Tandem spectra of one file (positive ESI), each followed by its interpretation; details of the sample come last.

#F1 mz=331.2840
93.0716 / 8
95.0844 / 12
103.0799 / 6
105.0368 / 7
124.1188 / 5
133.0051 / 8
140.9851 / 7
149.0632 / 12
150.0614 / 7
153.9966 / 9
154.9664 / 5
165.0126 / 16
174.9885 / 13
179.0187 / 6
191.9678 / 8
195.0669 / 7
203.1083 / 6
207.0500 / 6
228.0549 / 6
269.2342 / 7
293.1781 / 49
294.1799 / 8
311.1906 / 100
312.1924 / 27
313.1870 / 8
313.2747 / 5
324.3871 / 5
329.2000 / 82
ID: Composition C19H39O4+; not identified further. This scan alone may not settle the call. Some main peaks are unassigned, so the spectrum may be mixed. It comes off at 475 s.

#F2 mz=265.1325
119.0836 / 6
146.9991 / 3
151.0274 / 3
174.8991 / 3
211.1013 / 19
212.0998 / 7
229.1117 / 21
233.1097 / 3
247.1227 / 72 "C17H15N2+ loss of H2O"
247.3047 / 3
248.1234 / 10
265.1324 / 100 "C17H17N2O+ (precursor)"
ID: Ion formula probably C17H17N2O+. This scan alone may not settle the call. It comes off at 369 s.

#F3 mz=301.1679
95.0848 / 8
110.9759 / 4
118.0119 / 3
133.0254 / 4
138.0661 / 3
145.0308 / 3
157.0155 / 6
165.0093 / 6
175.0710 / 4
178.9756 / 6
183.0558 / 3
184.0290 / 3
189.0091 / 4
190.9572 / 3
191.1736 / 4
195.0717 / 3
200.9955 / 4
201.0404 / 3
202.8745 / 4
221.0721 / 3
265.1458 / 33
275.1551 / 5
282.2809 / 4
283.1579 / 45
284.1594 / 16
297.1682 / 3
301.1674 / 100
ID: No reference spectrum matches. No formula scored well. Precursor loses H2O to 283.1579, 2 H2O to 265.1458. Fragments with one fitting formula: 138.0661 C6H8N3O+, 95.0848 C7H11+. It comes off at 432 s.

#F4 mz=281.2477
81.0688 / 32
91.0529 / 48
93.0724 / 33
95.0864 / 85 "C7H11+ loss of C11H22O2"
103.0547 / 16 "C8H7+ loss of C10H26O2"
105.0709 / 26 "C8H9+ loss of C10H24O2"
106.0776 / 11 "C8H10+•"
107.0861 / 52 "C8H11+ loss of C10H22O2"
109.1013 / 100 "C8H13+ loss of C10H20O2"
119.0864 / 49 "C9H11+ loss of C9H22O2"
120.0882 / 16
121.1031 / 43
123.1165 / 40 "C9H15+ loss of C9H18O2"
133.1012 / 71 "C10H13+ loss of C8H20O2"
134.1042 / 26
135.1178 / 34 "C10H15+ loss of C8H18O2"
137.1326 / 15 "C10H17+ loss of C8H16O2"
147.1179 / 58
149.1323 / 23 "C11H17+ loss of C7H16O2"
161.1334 / 30
163.1438 / 14
165.1334 / 16
175.1490 / 34
189.1607 / 14
219.2083 / 12
221.2272 / 11 "C16H29+ loss of C2H4O2"
245.2308 / 35
263.2372 / 15 "C18H31O+ loss of H2O"
ID: Composition C18H33O2+; not identified further. This scan alone may not settle the call. It comes off at 487 s.

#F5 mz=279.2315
79.0580 / 8
81.0701 / 34 "C6H9+ loss of C12H22O2"
91.0527 / 12
93.0728 / 19
95.0851 / 100 "C7H11+ loss of C11H20O2"
106.0723 / 8
107.0874 / 22
108.0894 / 8
109.1014 / 73 "C8H13+ loss of C10H18O2"
111.0828 / 7
119.0864 / 20 "C9H11+ loss of C9H20O2"
120.0882 / 8
121.0995 / 29
123.0786 / 7
123.1160 / 21 "C9H15+ loss of C9H16O2"
128.0634 / 9
130.0801 / 7
131.0857 / 46 "C10H11+ loss of C8H20O2"
133.1024 / 13
135.0814 / 7 "C9H11O+ loss of C9H20O"
135.1175 / 9 "C10H15+ loss of C8H16O2"
137.1310 / 10
145.1001 / 8
159.1158 / 8
163.1079 / 7
173.1281 / 11
173.1495 / 7
219.1735 / 8 "C15H23O+ loss of C3H8O"
ID: Probably FA 18:3, C18H30O2, as [M+H]+. It comes off at 462 s.

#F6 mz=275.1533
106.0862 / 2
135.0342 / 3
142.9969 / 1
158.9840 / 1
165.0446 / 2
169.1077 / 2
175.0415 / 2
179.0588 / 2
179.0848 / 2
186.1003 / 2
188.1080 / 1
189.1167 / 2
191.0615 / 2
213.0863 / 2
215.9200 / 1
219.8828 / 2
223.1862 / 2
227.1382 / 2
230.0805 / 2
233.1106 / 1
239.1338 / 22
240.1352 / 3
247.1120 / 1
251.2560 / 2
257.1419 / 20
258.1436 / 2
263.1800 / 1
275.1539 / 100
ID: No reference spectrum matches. No formula scored well. Precursor loses H2O to 257.1419. Fragments with one fitting formula: 169.1077 C7H13N4O+, 106.0862 C4H12NO2+. It comes off at 419 s.

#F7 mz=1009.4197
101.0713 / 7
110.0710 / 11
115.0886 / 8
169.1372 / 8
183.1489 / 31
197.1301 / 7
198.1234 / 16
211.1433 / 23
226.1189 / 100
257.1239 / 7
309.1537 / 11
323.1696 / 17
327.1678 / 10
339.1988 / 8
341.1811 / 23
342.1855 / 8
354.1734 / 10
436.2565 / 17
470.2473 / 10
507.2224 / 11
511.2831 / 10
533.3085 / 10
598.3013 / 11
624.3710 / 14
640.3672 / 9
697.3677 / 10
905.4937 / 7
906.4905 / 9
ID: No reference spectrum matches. No formula scored well. Fragments with one fitting formula: 110.0710 C5H8N3+, 101.0713 C4H9N2O+. It comes off at 305 s.

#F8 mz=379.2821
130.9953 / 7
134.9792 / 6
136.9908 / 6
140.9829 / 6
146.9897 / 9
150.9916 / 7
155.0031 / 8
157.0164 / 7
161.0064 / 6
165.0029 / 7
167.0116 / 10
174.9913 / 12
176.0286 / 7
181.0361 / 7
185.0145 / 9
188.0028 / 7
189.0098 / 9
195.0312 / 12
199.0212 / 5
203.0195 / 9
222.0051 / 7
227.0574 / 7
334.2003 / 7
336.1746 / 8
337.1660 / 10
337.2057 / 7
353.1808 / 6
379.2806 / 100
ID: Composition C21H40NaO4+; not identified further. This ion alone may not settle the call. It comes off at 487 s.

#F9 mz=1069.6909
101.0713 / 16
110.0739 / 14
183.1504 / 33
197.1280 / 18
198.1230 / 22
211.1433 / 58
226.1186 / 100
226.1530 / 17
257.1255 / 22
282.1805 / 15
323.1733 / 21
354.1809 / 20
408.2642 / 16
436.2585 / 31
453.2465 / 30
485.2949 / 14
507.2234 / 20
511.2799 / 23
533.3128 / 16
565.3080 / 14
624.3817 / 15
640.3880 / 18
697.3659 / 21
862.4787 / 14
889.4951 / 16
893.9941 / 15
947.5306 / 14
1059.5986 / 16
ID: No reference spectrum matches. No formula scored well. Fragments with one fitting formula: 101.0713 C4H9N2O+. It comes off at 321 s.

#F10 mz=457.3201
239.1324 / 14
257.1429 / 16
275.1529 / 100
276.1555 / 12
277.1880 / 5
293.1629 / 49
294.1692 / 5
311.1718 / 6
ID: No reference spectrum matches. Tentative formulas, best first: C23H45N4O3S+ 0.12. It comes off at 418 s.

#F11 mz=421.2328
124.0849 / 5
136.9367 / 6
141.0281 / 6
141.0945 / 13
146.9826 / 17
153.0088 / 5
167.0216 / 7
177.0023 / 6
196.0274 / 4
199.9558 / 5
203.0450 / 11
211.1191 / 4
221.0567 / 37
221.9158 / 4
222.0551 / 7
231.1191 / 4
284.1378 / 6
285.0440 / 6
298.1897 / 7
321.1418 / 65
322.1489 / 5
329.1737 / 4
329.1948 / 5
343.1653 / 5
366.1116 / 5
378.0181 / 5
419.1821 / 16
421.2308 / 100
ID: Composition C18H39NaO7P+; not identified further. It comes off at 409 s.

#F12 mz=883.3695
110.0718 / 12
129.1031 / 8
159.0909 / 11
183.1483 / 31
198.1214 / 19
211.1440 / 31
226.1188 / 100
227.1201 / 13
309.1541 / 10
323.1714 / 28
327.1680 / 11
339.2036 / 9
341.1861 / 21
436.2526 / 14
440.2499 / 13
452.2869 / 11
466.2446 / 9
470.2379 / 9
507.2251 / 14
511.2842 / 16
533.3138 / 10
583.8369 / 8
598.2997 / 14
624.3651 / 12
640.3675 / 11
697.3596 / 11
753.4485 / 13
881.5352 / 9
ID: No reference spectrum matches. No formula scored well. Fragments with one fitting formula: 159.0909 C10H11N2+, 129.1031 C6H13N2O+. It comes off at 305 s.

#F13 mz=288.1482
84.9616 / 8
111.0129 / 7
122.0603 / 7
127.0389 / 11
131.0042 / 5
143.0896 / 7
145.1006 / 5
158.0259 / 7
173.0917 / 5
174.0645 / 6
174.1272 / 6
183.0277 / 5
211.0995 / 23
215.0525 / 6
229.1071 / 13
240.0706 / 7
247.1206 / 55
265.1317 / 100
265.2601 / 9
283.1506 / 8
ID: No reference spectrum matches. No formula scored well. Fragments with one fitting formula: 145.1006 C11H13+, 122.0603 C7H8NO+. It comes off at 372 s.

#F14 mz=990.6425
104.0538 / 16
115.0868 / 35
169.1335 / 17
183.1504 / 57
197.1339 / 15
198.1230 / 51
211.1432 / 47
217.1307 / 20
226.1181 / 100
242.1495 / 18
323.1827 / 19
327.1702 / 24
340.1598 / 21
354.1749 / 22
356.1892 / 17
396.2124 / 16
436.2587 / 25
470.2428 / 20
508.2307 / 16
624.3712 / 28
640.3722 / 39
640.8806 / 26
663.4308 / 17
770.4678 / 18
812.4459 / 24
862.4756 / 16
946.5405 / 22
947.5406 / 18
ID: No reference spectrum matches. No formula scored well. Fragments with one fitting formula: 115.0868 C5H11N2O+. It comes off at 324 s.

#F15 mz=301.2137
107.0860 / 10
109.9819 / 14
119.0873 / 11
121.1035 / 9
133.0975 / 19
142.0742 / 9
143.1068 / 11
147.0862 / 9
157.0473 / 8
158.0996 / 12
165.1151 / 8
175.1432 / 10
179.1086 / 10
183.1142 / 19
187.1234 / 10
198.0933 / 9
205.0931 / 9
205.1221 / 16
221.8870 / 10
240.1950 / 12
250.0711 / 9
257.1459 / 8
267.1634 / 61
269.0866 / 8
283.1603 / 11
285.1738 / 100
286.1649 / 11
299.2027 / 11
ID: Ion formula probably C18H30NaO2+. This scan alone may not settle the call. Some main peaks are unassigned, so the spectrum may be mixed. It comes off at 464 s.

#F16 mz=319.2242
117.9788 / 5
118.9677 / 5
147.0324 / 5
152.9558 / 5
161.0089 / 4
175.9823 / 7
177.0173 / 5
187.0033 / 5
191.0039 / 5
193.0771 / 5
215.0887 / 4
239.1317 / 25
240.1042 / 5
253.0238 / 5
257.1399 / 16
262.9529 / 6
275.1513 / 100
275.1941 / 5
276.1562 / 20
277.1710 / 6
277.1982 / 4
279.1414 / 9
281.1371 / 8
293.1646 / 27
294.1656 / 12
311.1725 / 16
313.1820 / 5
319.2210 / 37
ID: Composition C18H32NaO3+; not identified further. This ion alone may not settle the call. Some main peaks are unassigned, so the spectrum may be mixed. It comes off at 418 s.

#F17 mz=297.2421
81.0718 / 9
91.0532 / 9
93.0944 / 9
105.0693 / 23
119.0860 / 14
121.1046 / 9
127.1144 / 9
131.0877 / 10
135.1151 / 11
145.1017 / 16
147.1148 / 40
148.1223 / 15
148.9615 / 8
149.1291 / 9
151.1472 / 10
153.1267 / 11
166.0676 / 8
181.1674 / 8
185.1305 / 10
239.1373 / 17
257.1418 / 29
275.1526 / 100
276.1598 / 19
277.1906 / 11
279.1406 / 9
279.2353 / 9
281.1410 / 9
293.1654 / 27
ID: Composition C18H33O3+; not identified further. Some main peaks are unassigned, so the spectrum may be mixed. It comes off at 419 s.

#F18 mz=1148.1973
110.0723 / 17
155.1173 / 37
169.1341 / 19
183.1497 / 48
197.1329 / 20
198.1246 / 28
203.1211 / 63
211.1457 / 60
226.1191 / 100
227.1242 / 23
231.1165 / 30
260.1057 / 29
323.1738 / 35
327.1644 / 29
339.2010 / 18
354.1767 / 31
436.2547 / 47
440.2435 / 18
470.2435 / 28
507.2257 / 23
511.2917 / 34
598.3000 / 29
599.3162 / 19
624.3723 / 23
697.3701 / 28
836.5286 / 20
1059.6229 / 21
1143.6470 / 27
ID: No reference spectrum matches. No formula scored well. Fragments with one fitting formula: 169.1341 C9H17N2O+. It comes off at 312 s.

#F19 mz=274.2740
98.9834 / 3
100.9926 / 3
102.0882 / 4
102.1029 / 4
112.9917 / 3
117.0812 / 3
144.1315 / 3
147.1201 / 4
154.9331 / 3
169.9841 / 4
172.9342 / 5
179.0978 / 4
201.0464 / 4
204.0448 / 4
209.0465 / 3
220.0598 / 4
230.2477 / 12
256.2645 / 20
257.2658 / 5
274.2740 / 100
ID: Composition C16H36NO2+; not identified further. It comes off at 321 s.

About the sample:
Organism: Homo sapiens
Instrument: maXis
Study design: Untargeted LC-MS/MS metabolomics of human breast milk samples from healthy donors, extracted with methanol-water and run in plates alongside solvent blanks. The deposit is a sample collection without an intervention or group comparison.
Material: breast milk
Clinical group: healthy
Extract: methanol-water (4:1)
Method: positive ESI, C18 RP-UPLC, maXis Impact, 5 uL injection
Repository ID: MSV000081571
